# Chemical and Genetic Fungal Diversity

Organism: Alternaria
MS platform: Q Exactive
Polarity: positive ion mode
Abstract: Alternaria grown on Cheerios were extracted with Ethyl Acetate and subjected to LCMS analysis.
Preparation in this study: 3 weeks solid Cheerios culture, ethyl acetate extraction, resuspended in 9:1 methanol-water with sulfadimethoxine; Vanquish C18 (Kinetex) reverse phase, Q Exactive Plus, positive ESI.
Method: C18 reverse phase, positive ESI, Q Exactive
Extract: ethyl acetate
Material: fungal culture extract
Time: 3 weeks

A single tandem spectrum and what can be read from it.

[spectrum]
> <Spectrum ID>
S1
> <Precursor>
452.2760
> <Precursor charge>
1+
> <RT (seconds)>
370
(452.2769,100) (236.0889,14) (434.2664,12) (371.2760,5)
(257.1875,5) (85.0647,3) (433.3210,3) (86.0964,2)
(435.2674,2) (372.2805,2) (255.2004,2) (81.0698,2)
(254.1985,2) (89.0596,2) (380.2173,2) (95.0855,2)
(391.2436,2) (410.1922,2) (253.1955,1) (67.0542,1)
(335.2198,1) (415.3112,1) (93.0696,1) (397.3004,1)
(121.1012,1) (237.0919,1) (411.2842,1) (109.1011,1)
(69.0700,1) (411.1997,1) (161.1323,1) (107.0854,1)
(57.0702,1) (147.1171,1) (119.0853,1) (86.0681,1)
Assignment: [M+Na]+ of C26H39NO4; probably Antibiotic PF 1052, CCC(C)C1C(=O)C(=C(O)C2C3C(C)CC(C)CC3C=CC2C2(C)OC2C)C(=O)N1C or a near isomer.
Peak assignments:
  57.0702 = C4H9+
  67.0542 = C5H7+
  69.0700 = C5H9+
  81.0698 = C6H9+
  85.0647 = C5H9O+
  86.0964 = C5H12N+
  93.0696 = C7H9+
  95.0855 = C7H11+
  107.0854 = C8H11+
  109.1011 = C8H13+
  119.0853 = C9H11+
  147.1171 = C11H15+
  161.1323 = C12H17+
  236.0889 = C10H15NNaO4+
  253.1955 = C19H25+ (loss of C7H14NNaO4)
  257.1875 = C16H26NaO+ (loss of C10H13NO3)
  335.2198 = C18H32NaO4+ (loss of C8H7N)
  434.2664 = C26H37NNaO3+ (loss of H2O)
  452.2769 = C26H39NNaO4+ (precursor)
Chance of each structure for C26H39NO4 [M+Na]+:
  13% Antibiotic PF 1052, CCC(C)C1C(=O)C(=C(O)C2C3C(C)CC(C)CC3C=CC2C2(C)OC2C)C(=O)N1C
  3% Myceliothermophin F, CC=C(C)C1C(C)=CC2(C)CC(C)(O)CCC2C1C(=O)C1=CC(O)(CC(C)C)NC1=O
  84% not listed
